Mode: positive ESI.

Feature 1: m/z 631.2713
105.0651 | 9
145.0978 | 8
152.1095 | 10
249.1613 | 29
250.1659 | 18
319.2222 | 9 C18H32NaO3+
451.2134 | 12
511.2332 | 46
512.2324 | 12
571.2474 | 47 C29H40NaO10+
572.2463 | 17
573.2606 | 15 C29H42NaO10+
628.5347 | 12
631.2677 | 100 precursor
Annotation?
Tentative composition C31H44NaO12+. Elutes at 6.8 min.

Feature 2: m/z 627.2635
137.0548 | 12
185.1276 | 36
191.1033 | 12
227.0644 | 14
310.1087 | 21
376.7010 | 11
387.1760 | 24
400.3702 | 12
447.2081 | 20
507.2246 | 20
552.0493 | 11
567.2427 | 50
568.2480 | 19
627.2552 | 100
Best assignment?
Precursor loses C2H4O2 to 567.2427. Elutes at 5.8 min.

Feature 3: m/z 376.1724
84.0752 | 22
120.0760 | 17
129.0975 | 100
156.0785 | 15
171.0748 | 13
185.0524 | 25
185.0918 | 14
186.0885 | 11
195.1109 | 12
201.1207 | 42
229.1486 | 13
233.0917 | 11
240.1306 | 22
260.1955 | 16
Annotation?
Tentative composition C15H26N3O8+. This spectrum alone may not be enough to confirm it. Elutes at 2.9 min.

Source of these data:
Organism or sample type: Homo sapiens
Instrument: maXis
Method: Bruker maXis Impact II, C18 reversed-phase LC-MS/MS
Clinical group: cystic fibrosis
Extract: ethyl acetate and methanol
Material: sputum
Study: Longitudinal CF Sputum Samples
